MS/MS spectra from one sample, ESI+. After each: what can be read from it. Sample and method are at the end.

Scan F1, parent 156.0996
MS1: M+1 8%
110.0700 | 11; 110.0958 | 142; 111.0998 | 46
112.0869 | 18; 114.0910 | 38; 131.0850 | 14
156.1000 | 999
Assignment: Fragments with one fitting formula: 114.0910 C6H12NO+, 110.0958 C7H12N+, 110.0700 C5H8N3+. Elutes at 4.5 min. Collision energy 10.

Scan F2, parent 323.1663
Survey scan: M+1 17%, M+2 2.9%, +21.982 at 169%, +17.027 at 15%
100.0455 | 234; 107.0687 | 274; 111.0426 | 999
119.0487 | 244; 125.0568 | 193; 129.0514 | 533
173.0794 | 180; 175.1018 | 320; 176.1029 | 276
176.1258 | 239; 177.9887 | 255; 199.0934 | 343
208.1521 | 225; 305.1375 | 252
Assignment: Fragments with one fitting formula: 107.0687 C4H11O3+. Elutes at 4.5 min. Collision energy 23.

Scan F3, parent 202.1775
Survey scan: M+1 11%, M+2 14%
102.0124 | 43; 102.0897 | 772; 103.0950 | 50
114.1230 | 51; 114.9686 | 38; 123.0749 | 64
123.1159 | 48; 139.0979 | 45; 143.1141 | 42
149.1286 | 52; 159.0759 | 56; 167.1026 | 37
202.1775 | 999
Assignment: [M+H]+ of C11H23NO2; best candidate, uncertain: 4-Hydroxy-1-(2-hydroxyethyl)-2,2,6,6-tetramethylpiperidine, CC1(C)CC(O)CC(C)(C)N1CCO. Class: Piperidines. A better scan would help confirm this. Estimated probability 0.66. Elutes at 4.5 min. Collision energy 14.
Ranked candidates for C11H23NO2 [M+H]+: 4-Hydroxy-1-(2-hydroxyethyl)-2,2,6,6-tetramethylpiperidine, CC1(C)CC(O)CC(C)(C)N1CCO: 0.66 | 1-(2-hydroxyethyl)-2,2,5,6-tetramethylpiperidin-4-ol, CC1C(O)CC(C)(C)N(CCO)C1C: 0.03 | not listed: 0.31
Fragment ions: 202.1775 = C11H24NO2+ precursor | 123.1159 = C9H15+ | 102.0897 = C5H12NO+

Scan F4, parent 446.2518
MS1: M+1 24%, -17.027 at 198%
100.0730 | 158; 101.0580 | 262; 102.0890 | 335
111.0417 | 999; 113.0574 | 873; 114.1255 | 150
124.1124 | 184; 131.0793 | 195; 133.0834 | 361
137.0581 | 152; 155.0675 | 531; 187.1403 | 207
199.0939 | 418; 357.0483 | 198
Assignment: No confident match or formula. Elutes at 4.4 min. Collision energy 33.

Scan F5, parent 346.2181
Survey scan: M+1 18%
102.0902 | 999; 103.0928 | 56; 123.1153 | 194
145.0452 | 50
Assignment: Ranked ion formulas (unconfirmed): C17H32NO6+ (score 0.23, explains 49%). Fragments with one fitting formula: 123.1153 C9H15+. Elutes at 4.5 min. Collision energy 25.

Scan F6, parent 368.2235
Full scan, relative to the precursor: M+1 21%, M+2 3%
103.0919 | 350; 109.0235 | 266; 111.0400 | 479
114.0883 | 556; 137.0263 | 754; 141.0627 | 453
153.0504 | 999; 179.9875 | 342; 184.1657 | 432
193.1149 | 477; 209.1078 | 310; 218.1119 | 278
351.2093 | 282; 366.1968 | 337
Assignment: No annotation. Elutes at 4.4 min. Collision energy 27.

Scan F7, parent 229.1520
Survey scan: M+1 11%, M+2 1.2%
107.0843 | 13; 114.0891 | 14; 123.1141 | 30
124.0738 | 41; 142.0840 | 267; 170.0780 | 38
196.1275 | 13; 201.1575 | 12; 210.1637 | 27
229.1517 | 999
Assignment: Composition C11H21N2O3+; not identified further. A better scan would help confirm this. Elutes at 4.4 min. Collision energy 16.

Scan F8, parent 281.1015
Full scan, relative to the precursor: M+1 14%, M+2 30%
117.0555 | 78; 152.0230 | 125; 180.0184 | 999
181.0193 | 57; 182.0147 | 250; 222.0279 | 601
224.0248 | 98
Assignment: Ranked ion formulas (unconfirmed): C15H13N4O2+ (score 0.38, explains 54%). Neutral losses: C3H9N to 222.0279. Elutes at 4.5 min. Collision energy 20.

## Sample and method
Source: Homo sapiens
Mass spectrometer: Agilent 6550 QTOF
Method: RPLC positive mode
Material: follicular fluid
Sample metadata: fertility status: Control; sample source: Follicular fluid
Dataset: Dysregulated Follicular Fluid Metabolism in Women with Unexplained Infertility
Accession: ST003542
